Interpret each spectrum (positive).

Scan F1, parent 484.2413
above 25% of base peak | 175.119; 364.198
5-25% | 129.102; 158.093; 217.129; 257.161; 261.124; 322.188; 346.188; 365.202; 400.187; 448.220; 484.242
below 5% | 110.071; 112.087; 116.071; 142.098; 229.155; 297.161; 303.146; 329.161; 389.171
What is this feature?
Ion formula probably C21H34N5O8+. Observed at 1.3 min.
Fragment ions: 110.071 C5H8N3+; 158.093 C6H12N3O2+; 175.119 C6H15N4O2+; 217.129 C8H17N4O3+; 257.161 C11H21N4O3+; 261.124 C14H17N2O3+; 297.161 C18H21N2O2+; 322.188 C15H24N5O3+; 329.161 C16H25O7+; 346.188 C17H24N5O3+; 448.220 C21H30N5O6+ (loss of 2 H2O); 484.242 C21H34N5O8+ precursor

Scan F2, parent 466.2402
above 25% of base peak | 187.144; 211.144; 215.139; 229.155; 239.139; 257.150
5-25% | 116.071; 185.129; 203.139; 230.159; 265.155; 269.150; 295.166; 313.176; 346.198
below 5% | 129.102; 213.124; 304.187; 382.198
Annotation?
Ion formula probably C19H36N3O10+. Observed at 1.2 min.
Fragment ions: 116.071 C5H10NO2+; 185.129 C9H17N2O2+; 187.144 C9H19N2O2+; 203.139 C9H19N2O3+; 211.144 C11H19N2O2+; 213.124 C10H17N2O3+; 215.139 C10H19N2O3+; 229.155 C11H21N2O3+; 239.139 C12H19N2O3+; 257.150 C12H21N2O4+; 269.150 C13H21N2O4+; 304.187 C13H26N3O5+; 313.176 C15H25N2O5+; 346.198 C15H28N3O6+

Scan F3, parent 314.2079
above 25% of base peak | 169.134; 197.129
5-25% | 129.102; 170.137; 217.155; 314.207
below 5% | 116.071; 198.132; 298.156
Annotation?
[M+H]+ of C15H27N3O4; probably Pro-Val-Val, CC(C)C(NC(=O)C(NC(=O)C1CCCN1)C(C)C)C(=O)O or a near isomer. Observed at 1.3 min.
Ranked candidates for C15H27N3O4 [M+H]+: Pro-Val-Val, CC(C)C(NC(=O)C(NC(=O)C1CCCN1)C(C)C)C(=O)O (78%); not listed (22%)
Fragment ions: 116.071 C5H10NO2+; 169.134 C9H17N2O+; 197.129 C10H17N2O2+; 217.155 C10H21N2O3+ (loss of C5H7NO); 314.207 C15H28N3O4+ precursor

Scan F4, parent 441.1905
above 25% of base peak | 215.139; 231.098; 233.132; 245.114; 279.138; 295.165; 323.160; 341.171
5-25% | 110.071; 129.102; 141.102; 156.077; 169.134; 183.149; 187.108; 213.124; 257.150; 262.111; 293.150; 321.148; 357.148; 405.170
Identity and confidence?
Reads as metal adduct ion. Observed at 1.4 min.

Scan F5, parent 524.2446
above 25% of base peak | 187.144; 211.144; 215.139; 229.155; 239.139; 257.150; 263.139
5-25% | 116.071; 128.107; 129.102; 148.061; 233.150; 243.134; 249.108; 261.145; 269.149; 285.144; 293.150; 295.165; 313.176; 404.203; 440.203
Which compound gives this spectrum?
Likely formula C21H37N3O12 ([M+H]+, ion C21H38N3O12+). A better scan would help confirm this. Observed at 1.3 min.
Fragment ions: 116.071 C5H10NO2+; 128.107 C7H14NO+; 148.061 C5H10NO4+; 187.144 C9H19N2O2+; 211.144 C11H19N2O2+; 215.139 C10H19N2O3+; 229.155 C11H21N2O3+; 233.150 C10H21N2O4+; 239.139 C12H19N2O3+; 243.134 C11H19N2O4+; 249.108 C9H17N2O6+; 257.150 C12H21N2O4+; 261.145 C11H21N2O5+; 263.139 C14H19N2O3+; 269.149 C13H21N2O4+; 285.144 C13H21N2O5+; 295.165 C15H23N2O4+; 313.176 C15H25N2O5+; 404.203 C17H30N3O8+; 440.203 C20H30N3O8+ (loss of CH8O4)

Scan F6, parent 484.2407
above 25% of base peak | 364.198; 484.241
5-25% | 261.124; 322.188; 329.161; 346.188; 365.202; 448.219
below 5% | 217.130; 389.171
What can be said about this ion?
Ion formula probably C21H34N5O8+. Observed at 1.1 min.
Fragment ions: 217.130 C8H17N4O3+; 261.124 C14H17N2O3+; 322.188 C15H24N5O3+; 329.161 C16H25O7+; 448.219 C21H30N5O6+ (loss of 2 H2O); 484.241 C21H34N5O8+ precursor

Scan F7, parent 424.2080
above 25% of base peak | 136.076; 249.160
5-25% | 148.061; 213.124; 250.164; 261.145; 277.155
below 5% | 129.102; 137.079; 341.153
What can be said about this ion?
[M+H]+ of C20H29N3O7; a weak lead is Leu-Tyr-Glu, CC(C)CC(N)C(=O)NC(Cc1ccc(O)cc1)C(=O)NC(CCC(=O)O)C(=O)O or something close to it. Likely class: Polypeptides. Observed at 1.4 min.
Ranked candidates for C20H29N3O7 [M+H]+: Tyr-Leu-Glu, CC(C)CC(NC(=O)C(N)Cc1ccc(O)cc1)C(=O)NC(CCC(=O)O)C(=O)O (10%); Leu-Tyr-Glu, CC(C)CC(N)C(=O)NC(Cc1ccc(O)cc1)C(=O)NC(CCC(=O)O)C(=O)O (4%); not listed (86%)
Fragment ions: 148.061 C5H10NO4+; 213.124 C10H17N2O3+; 249.160 C14H21N2O2+; 261.145 C11H21N2O5+; 277.155 C15H21N2O3+

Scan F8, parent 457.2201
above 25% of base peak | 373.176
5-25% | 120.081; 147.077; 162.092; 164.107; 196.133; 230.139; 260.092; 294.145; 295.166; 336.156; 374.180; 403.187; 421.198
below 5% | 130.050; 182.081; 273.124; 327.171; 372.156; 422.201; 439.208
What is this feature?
Likely formula C21H32N2O9 ([M+H]+, ion C21H33N2O9+). Observed at 1.3 min.
Fragment ions: 147.077 C5H11N2O3+; 162.092 C10H12NO+; 164.107 C10H14NO+; 196.133 C11H18NO2+; 230.139 C11H20NO4+; 295.166 C15H23N2O4+; 373.176 C20H25N2O5+ (loss of CH8O4); 403.187 C21H27N2O6+ (loss of 3 H2O); 421.198 C21H29N2O7+ (loss of 2 H2O)

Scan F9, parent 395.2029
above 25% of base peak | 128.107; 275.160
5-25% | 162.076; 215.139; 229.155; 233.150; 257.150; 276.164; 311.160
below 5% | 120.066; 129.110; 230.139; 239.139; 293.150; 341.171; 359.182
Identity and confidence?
Mass differences fit C6H10O5 to 233.150. Small ions: 162.076 C6H12NO4+, 128.107 C7H14NO+. Candidate ion formulas, none certain: C16H31N2O9+ (85% of fragment height). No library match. Observed at 1.3 min.

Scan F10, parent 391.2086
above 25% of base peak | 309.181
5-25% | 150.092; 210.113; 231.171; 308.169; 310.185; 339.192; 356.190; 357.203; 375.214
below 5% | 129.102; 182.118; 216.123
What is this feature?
Ion formula probably C17H31N2O8+. A better scan would help confirm this. Observed at 1.3 min.
Ranked candidates for C17H30N2O8 [M+H]+: CC(C)CC(NCC(=O)C(O)C(O)C(O)CO)C(=O)N1CCCC1C(=O)O (in silico) (11%); not listed (89%)
Fragment ions: 150.092 C9H12NO+; 210.113 C11H16NO3+; 216.123 C10H18NO4+; 231.171 C11H23N2O3+; 309.181 C16H25N2O4+ (loss of CH6O4)

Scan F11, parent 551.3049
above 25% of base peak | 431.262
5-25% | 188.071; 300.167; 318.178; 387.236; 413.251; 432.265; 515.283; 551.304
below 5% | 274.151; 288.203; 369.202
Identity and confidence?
No formula scored well. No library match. Observed at 1.1 min.

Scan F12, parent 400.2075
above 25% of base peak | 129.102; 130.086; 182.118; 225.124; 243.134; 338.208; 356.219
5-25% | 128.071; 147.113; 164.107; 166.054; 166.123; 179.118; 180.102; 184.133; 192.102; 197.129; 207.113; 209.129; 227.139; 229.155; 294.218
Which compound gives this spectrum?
Ion formula probably C18H30N3O7+. Another ion of the same compound would help confirm this. Observed at 1.4 min.
Fragment ions: 128.071 C6H10NO2+; 130.086 C6H12NO2+; 147.113 C6H15N2O2+; 164.107 C10H14NO+; 166.123 C10H16NO+; 179.118 C10H15N2O+; 180.102 C10H14NO2+; 182.118 C10H16NO2+; 184.133 C10H18NO2+; 192.102 C11H14NO2+; 197.129 C10H17N2O2+; 207.113 C11H15N2O2+; 209.129 C11H17N2O2+; 225.124 C11H17N2O3+; 227.139 C11H19N2O3+; 229.155 C11H21N2O3+; 243.134 C11H19N2O4+; 294.218 C16H28N3O2+; 338.208 C17H28N3O4+ (loss of CH2O3); 356.219 C17H30N3O5+ (loss of CO2)

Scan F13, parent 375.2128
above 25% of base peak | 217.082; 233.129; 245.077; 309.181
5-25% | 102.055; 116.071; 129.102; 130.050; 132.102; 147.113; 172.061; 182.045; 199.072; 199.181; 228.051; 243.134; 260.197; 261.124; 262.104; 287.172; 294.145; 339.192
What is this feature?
Likely formula C17H30N2O7 ([M+H]+, ion C17H31N2O7+). A better scan would help confirm this. Observed at 1.2 min.
Fragment ions: 102.055 C4H8NO2+; 116.071 C5H10NO2+; 130.050 C5H8NO3+; 132.102 C6H14NO2+; 147.113 C6H15N2O2+; 172.061 C7H10NO4+; 182.045 C8H8NO4+; 199.072 C8H11N2O4+; 199.181 C11H23N2O+; 217.082 C8H13N2O5+; 243.134 C11H19N2O4+; 245.077 C9H13N2O6+; 261.124 C14H17N2O3+; 309.181 C16H25N2O4+ (loss of CH6O3); 339.192 C17H27N2O5+ (loss of 2 H2O)

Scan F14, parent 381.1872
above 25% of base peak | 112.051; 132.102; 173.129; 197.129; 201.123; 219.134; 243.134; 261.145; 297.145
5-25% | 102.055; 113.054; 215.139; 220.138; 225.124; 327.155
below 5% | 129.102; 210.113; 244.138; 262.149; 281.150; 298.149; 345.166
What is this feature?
Likely formula C15H28N2O9 ([M+H]+, ion C15H29N2O9+). Observed at 1.2 min.
Fragment ions: 102.055 C4H8NO2+; 132.102 C6H14NO2+; 173.129 C8H17N2O2+; 197.129 C10H17N2O2+; 201.123 C9H17N2O3+; 215.139 C10H19N2O3+; 219.134 C9H19N2O4+; 243.134 C11H19N2O4+; 261.145 C11H21N2O5+; 297.145 C14H21N2O5+ (loss of CH8O4); 327.155 C15H23N2O6+ (loss of 3 H2O)

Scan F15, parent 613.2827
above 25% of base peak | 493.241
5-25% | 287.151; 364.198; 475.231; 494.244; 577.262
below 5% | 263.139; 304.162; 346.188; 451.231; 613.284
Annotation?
Ion formula probably C26H41N6O11+. Observed at 1.3 min.
Fragment ions: 263.139 C14H19N2O3+; 287.151 C15H19N4O2+; 451.231 C20H31N6O6+; 577.262 C26H37N6O9+ (loss of 2 H2O); 613.284 C26H41N6O11+ precursor

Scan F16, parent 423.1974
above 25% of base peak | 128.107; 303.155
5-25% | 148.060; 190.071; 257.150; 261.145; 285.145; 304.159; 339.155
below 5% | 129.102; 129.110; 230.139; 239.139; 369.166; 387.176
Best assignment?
[M+H]+ of C17H30N2O10; a weak lead is N-Fructosyl isoleucylglutamate, CCC(C)C(NCC1(O)OCC(O)C(O)C1O)C(=O)NC(CCC(=O)O)C(=O)O or something close to it. Observed at 1.1 min.
Fragment ions: 128.107 C7H14NO+; 148.060 C5H10NO4+; 190.071 C7H12NO5+; 257.150 C12H21N2O4+; 261.145 C11H21N2O5+; 285.145 C13H21N2O5+; 303.155 C13H23N2O6+; 339.155 C16H23N2O6+ (loss of CH8O4); 387.176 C17H27N2O8+ (loss of 2 H2O)

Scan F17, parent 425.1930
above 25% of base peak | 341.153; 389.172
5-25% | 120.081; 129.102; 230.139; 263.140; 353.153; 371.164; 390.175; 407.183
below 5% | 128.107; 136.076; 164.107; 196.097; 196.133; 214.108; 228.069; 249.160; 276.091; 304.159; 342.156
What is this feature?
Likely formula C20H28N2O8 ([M+H]+, ion C20H29N2O8+). Likely class: Carboxylic acids and derivatives. A better scan would help confirm this. Observed at 1.2 min.
Ranked candidates for C20H28N2O8 [M+H]+: O=C(O)C(Cc1ccccc1)NC(=O)C1CCCN1CC(=O)C(O)C(O)C(O)CO (in silico) (6%); O=C(O)C(Cc1ccccc1)NC(=O)C1CCCN1CC1(O)OC(CO)C(O)C1O (in silico) (5%); not listed (89%)
Fragment ions: 128.107 C7H14NO+; 196.133 C11H18NO2+; 230.139 C11H20NO4+; 249.160 C14H21N2O2+; 263.140 C14H19N2O3+; 389.172 C20H25N2O6+ (loss of 2 H2O); 407.183 C20H27N2O7+ (loss of H2O)

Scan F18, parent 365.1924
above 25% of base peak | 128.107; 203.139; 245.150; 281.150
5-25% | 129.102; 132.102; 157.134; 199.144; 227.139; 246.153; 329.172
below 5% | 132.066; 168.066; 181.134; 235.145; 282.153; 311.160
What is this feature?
Likely formula C15H28N2O8 ([M+H]+, ion C15H29N2O8+). A better scan would help confirm this. Observed at 1.2 min.
Fragment ions: 128.107 C7H14NO+; 132.066 C5H10NO3+; 132.102 C6H14NO2+; 157.134 C8H17N2O+; 181.134 C10H17N2O+; 199.144 C10H19N2O2+; 203.139 C9H19N2O3+; 227.139 C11H19N2O3+; 245.150 C11H21N2O4+; 281.150 C14H21N2O4+ (loss of CH8O4); 311.160 C15H23N2O5+ (loss of 3 H2O); 329.172 C15H25N2O6+ (loss of 2 H2O)

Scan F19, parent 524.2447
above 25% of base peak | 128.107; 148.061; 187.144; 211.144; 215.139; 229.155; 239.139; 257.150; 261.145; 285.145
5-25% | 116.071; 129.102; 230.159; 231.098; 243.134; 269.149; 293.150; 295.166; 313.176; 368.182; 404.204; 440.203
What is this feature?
Likely formula C21H37N3O12 ([M+H]+, ion C21H38N3O12+). A better scan would help confirm this. Observed at 1.2 min.
Fragment ions: 116.071 C5H10NO2+; 128.107 C7H14NO+; 148.061 C5H10NO4+; 187.144 C9H19N2O2+; 211.144 C11H19N2O2+; 215.139 C10H19N2O3+; 229.155 C11H21N2O3+; 231.098 C9H15N2O5+; 239.139 C12H19N2O3+; 243.134 C11H19N2O4+; 257.150 C12H21N2O4+; 261.145 C11H21N2O5+; 269.149 C13H21N2O4+; 285.145 C13H21N2O5+; 295.166 C15H23N2O4+; 313.176 C15H25N2O5+; 404.204 C17H30N3O8+; 440.203 C20H30N3O8+ (loss of CH8O4)

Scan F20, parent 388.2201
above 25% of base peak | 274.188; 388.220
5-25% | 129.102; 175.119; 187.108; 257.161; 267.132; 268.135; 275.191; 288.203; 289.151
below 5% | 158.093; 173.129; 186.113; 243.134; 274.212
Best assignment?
Likely formula C16H29N5O6 ([M+H]+, ion C16H30N5O6+). Observed at 1.3 min.
Fragment ions: 175.119 C6H15N4O2+; 187.108 C8H15N2O3+; 257.161 C11H21N4O3+; 267.132 C11H17N5O3+•; 274.188 C11H24N5O3+; 288.203 C12H26N5O3+; 289.151 C11H21N4O5+ (loss of C5H9NO); 388.220 C16H30N5O6+ precursor

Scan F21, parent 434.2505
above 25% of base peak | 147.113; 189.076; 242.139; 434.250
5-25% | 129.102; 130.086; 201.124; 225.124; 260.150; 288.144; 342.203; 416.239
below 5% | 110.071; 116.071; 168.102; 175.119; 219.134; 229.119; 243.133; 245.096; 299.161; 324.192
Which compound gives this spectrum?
Likely formula C19H35N3O8 ([M+H]+, ion C19H36N3O8+). Observed at 1.2 min.
Fragment ions: 110.071 C5H8N3+; 116.071 C5H10NO2+; 130.086 C6H12NO2+; 147.113 C6H15N2O2+; 168.102 C9H14NO2+; 189.076 C8H13O5+; 201.124 C9H17N2O3+; 219.134 C9H19N2O4+; 225.124 C11H17N2O3+; 229.119 C10H17N2O4+; 242.139 C12H20NO4+; 260.150 C12H22NO5+; 288.144 C13H22NO6+; 299.161 C14H23N2O5+; 324.192 C16H26N3O4+; 342.203 C16H28N3O5+ (loss of C3H8O3); 416.239 C19H34N3O7+ (loss of H2O); 434.250 C19H36N3O8+ precursor

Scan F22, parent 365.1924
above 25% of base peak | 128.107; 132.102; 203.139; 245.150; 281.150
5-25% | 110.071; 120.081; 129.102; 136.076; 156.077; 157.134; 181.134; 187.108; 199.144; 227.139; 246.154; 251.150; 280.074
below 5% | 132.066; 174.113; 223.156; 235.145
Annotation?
Likely formula C15H28N2O8 ([M+H]+, ion C15H29N2O8+). A better scan would help confirm this. Observed at 1.4 min.
Fragment ions: 128.107 C7H14NO+; 132.066 C5H10NO3+; 132.102 C6H14NO2+; 157.134 C8H17N2O+; 174.113 C8H16NO3+; 181.134 C10H17N2O+; 187.108 C8H15N2O3+; 199.144 C10H19N2O2+; 203.139 C9H19N2O3+; 227.139 C11H19N2O3+; 245.150 C11H21N2O4+; 281.150 C14H21N2O4+ (loss of CH8O4)

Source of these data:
Organism: Mitsuaria sp. PDC51
Mass spectrometer: Q Exactive
Strain: Mitsuaria sp. PDC51
Method: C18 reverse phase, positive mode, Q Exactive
Extract: methanol-water (1:1)
Material: culture supernatant
Medium: R2A
Title: Populus trees 153 microbial isolates
Keywords: Populus tree, Plant-microbiome
MassIVE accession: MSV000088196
